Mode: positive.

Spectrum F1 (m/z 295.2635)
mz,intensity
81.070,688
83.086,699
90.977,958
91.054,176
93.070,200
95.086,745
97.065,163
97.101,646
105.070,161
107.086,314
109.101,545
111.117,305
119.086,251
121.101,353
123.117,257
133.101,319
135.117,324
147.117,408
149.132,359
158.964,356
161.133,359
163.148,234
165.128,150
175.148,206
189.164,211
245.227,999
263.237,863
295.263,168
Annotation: C19H35O2+; most likely C19H34O2 as [M+H]+. No structure assigned. Likely class: Fatty Acyls. It comes off at 6.4 min.
Peak formulas, by exact mass: 81.070 C6H9+; 83.086 C6H11+; 91.054 C7H7+; 93.070 C7H9+; 95.086 C7H11+; 97.065 C6H9O+; 97.101 C7H13+; 105.070 C8H9+; 107.086 C8H11+; 109.101 C8H13+; 111.117 C8H15+; 119.086 C9H11+; 121.101 C9H13+; 123.117 C9H15+; 133.101 C10H13+; 135.117 C10H15+; 147.117 C11H15+; 149.132 C11H17+; 161.133 C12H17+; 163.148 C12H19+; 165.128 C11H17O+; 245.227 C18H29+ (CH6O2 lost); 263.237 C18H31O+ (CH4O lost); 295.263 precursor

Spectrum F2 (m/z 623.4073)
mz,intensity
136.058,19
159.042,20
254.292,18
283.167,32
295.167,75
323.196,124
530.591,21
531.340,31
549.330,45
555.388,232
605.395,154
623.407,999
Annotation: Ion formula C40H56NaO4+; adduct and structure open. This scan alone may not settle the call. It comes off at 6.4 min.

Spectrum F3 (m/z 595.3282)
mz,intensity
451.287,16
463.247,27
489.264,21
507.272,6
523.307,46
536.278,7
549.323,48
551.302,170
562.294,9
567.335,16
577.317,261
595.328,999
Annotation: C36H43N4O4+; most likely C36H42N4O4 as [M+H]+. No structure assigned. Likely class: Tetrapyrroles and derivatives. It comes off at 6.5 min.
Peak formulas, by exact mass: 451.287 C30H35N4+; 463.247 C27H33N3O4+•; 489.264 C32H33N4O+; 523.307 C33H39N4O2+ (C3H4O2 lost); 549.323 C35H41N4O2+ (CH2O2 lost); 551.302 C34H39N4O3+ (C2H4O lost); 567.335 C35H43N4O3+ (CO lost); 577.317 C36H41N4O3+ (H2O lost); 595.328 precursor
Structure candidates for C36H42N4O4 [M+H]+, most likely first: CCCC1=C(C)c2cc3[nH]c(c(C)c4nc(c5c6[nH]c(cc1n2)c(CC)c6C(O)=C5)C(CCC(=O)O)C4C)c(C)c3C(C)O (0.07); CCC1=C(C)c2cc3[nH]c(c(C)c4nc(c5c6[nH]c(cc1n2)c(CC)c6C(=O)C5)C(CCC(=O)OC)C4C)c(C)c3C(C)O (0.03); other (0.90)

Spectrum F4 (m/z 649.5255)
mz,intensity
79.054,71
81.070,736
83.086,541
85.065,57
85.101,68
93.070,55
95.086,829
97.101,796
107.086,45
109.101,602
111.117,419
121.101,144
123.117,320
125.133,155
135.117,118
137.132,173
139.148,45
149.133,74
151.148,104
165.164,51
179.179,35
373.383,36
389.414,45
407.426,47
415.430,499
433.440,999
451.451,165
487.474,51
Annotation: Ion formula C36H73O9+; adduct and structure open. Likely class: Fatty Acyls. It comes off at 6.6 min.
Peak formulas, by exact mass: 79.054 C6H7+; 81.070 C6H9+; 83.086 C6H11+; 85.065 C5H9O+; 85.101 C6H13+; 93.070 C7H9+; 95.086 C7H11+; 97.101 C7H13+; 107.086 C8H11+; 109.101 C8H13+; 111.117 C8H15+; 121.101 C9H13+; 123.117 C9H15+; 125.133 C9H17+; 135.117 C10H15+; 137.132 C10H17+; 139.148 C10H19+; 149.133 C11H17+; 151.148 C11H19+; 165.164 C12H21+; 451.451 C30H59O2+

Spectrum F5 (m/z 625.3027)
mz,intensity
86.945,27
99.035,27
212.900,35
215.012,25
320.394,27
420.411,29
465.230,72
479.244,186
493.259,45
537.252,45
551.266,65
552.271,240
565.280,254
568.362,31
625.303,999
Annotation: C36H41N4O6+; most likely C36H40N4O6 as [M+H]+. No structure assigned. Likely class: Tetrapyrroles and derivatives. It comes off at 6.6 min.
Peak formulas, by exact mass: 465.230 C29H29N4O2+; 479.244 C30H31N4O2+; 551.266 C33H35N4O4+ (C3H6O2 lost); 552.271 C33H36N4O4+•; 565.280 C34H37N4O4+ (C2H4O2 lost); 625.303 precursor
Structure candidates for C36H40N4O6 [M+H]+, most likely first: COC(=O)CCC1=C(C)c2cc3[nH]c(cc3C)cc3[nH]c(cc4nc(cc1n2)C(CCC(=O)OC)=C4C)c(CCC(=O)OC)c3C (0.10); COC(=O)CCC1=C(C)c2cc3[nH]c(cc4[nH]c(cc5nc(cc1n2)C(CCC(=O)OC)=C5C)c(=C(C)O)c4C)c(=C(C)O)c3C (0.03); other (0.87)

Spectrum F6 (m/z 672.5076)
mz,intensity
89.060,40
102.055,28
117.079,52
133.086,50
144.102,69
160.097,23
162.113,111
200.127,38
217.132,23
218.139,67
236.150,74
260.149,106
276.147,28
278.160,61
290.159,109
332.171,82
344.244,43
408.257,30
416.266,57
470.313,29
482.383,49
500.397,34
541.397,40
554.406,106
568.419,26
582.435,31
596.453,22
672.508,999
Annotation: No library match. No confident formula. Low-mass fragments fit 162.113 C7H16NO3+, 160.097 C7H14NO3+, 144.102 C7H14NO2+, 133.086 C6H13O3+, 102.055 C4H8NO2+, 89.060 C4H9O2+. It comes off at 6.7 min.

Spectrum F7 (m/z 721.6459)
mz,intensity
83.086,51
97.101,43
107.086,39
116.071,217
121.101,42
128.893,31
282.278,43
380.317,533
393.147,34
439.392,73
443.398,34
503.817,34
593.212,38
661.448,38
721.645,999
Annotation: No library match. Formula candidates: C44H85N2O5+ (67% of fragment height). Assuming C44H85N2O5+: assigned ions: 380.317 C23H42NO3+, 282.278 C18H36NO+, 121.101 C9H13+, 116.071 C5H10NO2+, 107.086 C8H11+, 97.101 C7H13+, 83.086 C6H11+. It comes off at 6.7 min.

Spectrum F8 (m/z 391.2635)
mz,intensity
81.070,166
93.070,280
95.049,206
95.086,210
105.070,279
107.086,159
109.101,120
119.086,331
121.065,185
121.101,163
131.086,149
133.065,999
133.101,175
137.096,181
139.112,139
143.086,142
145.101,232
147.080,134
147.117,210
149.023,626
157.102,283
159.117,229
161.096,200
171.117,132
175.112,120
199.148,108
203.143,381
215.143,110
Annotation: Tentative composition C27H35O2+. It comes off at 6.8 min.
Peak formulas, by exact mass: 81.070 C6H9+; 93.070 C7H9+; 95.049 C6H7O+; 95.086 C7H11+; 105.070 C8H9+; 107.086 C8H11+; 109.101 C8H13+; 119.086 C9H11+; 121.065 C8H9O+; 121.101 C9H13+; 131.086 C10H11+; 133.065 C9H9O+; 133.101 C10H13+; 137.096 C9H13O+; 139.112 C9H15O+; 143.086 C11H11+; 145.101 C11H13+; 147.080 C10H11O+; 147.117 C11H15+; 157.102 C12H13+; 159.117 C12H15+; 161.096 C11H13O+; 171.117 C13H15+; 175.112 C12H15O+; 199.148 C15H19+; 203.143 C14H19O+; 215.143 C15H19O+
Structure candidates for C27H34O2 [M+H]+, most likely first: CC(C=CC=O)=CC=CC=C(C)C=CC=C(C)C=CC1=C(C)C(=O)CCC1(C)C (in silico) (0.21); other (0.79)

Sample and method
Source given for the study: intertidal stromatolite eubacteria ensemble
Acquired on: Q Exactive
Preparation in this study: Dried or wet substrate cores extracted with 100% methanol; reverse-phase C18 LC-MS/MS on Q Exactive, positive ESI.
Extract: methanol (100%)
Time: day 2
Core depth: top
Material: stromatolite substrate core
Setting: Lower of pool
Method: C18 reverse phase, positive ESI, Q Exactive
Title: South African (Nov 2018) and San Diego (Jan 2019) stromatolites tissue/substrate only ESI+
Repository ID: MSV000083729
